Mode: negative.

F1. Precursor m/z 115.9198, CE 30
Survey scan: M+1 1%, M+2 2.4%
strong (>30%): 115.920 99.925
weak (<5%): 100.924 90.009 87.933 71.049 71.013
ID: Reads as inorganic or metal-containing ion. Elutes at 886 s.

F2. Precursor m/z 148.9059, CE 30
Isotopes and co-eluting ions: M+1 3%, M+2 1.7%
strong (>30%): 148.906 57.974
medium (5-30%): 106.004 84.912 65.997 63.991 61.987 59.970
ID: Reads as inorganic or metal-containing ion. Elutes at 886 s.

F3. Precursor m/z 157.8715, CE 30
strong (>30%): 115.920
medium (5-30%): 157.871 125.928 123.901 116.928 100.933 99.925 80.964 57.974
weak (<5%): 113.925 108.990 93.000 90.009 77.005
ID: Reads as inorganic or metal-containing ion. The spectrum may be mixed. Elutes at 886 s.

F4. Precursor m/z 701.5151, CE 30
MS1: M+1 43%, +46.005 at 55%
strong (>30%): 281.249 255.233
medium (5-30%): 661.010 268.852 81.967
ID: The ion is C39H74O8P-. A better scan would help confirm this. Elutes at 887 s.

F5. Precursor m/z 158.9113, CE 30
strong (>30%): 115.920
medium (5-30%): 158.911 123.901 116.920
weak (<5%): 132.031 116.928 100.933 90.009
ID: Reads as inorganic or metal-containing ion. The spectrum may be mixed. Elutes at 887 s.

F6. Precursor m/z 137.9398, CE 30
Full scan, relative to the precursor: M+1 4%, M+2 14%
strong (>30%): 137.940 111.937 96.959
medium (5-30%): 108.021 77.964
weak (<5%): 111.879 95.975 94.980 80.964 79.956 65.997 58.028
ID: Reads as inorganic or metal-containing ion. Elutes at 887 s.

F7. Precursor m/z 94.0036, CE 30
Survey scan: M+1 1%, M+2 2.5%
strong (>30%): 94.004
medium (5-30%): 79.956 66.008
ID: Reads as inorganic or metal-containing ion. A better scan would help confirm this. Elutes at 888 s.

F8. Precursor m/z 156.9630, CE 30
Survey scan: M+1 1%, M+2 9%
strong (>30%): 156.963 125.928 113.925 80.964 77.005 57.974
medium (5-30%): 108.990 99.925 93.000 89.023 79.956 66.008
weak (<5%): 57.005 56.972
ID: Reads as inorganic or metal-containing ion. Elutes at 888 s.

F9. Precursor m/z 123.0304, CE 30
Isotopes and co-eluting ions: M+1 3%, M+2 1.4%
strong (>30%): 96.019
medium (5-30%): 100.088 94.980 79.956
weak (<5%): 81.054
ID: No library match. No confident formula. Precursor loses HCN to 96.019. Elutes at 888 s.

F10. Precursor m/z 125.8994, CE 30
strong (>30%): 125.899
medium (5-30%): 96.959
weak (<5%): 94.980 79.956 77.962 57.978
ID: Reads as inorganic or metal-containing ion. The spectrum may be mixed. Elutes at 888 s.

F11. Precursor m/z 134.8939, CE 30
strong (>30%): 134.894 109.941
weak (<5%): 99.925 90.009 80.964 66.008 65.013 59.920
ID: Reads as inorganic or metal-containing ion. Elutes at 889 s.

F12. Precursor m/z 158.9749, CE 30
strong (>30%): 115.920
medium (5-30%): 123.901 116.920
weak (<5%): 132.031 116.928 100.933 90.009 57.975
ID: Reads as inorganic or metal-containing ion. The spectrum may be mixed. Elutes at 889 s.

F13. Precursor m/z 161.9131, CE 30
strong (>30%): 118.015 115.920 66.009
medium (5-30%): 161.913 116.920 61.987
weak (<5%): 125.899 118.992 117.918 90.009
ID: Reads as inorganic or metal-containing ion. Elutes at 889 s.

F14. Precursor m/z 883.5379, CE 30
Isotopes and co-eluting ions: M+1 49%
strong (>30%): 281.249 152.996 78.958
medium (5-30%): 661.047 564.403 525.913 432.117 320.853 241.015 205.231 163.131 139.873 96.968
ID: Best ion formula, uncertain: C47H80O13P-. A better scan would help confirm this. Elutes at 889 s.

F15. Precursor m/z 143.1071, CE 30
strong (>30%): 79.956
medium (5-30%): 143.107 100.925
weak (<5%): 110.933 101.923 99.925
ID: Reads as inorganic or metal-containing ion. The spectrum may be mixed. Elutes at 889 s.

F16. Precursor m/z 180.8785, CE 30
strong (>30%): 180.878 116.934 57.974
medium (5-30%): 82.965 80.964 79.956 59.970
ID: Reads as inorganic or metal-containing ion. Elutes at 889 s.

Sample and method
Organism: Homo sapiens
MS platform: Thermo Q Exactive Orbitrap
Sample: strain: 5637 bladder cancer cell line; material: cultured cells; time: 24 h; treatment: normoxia (control); method: negative mode, reversed phase; chromatography: Reversed phase; Acquity UPLC HSS T3 (150 x 2.1mm,1.8um)
Title: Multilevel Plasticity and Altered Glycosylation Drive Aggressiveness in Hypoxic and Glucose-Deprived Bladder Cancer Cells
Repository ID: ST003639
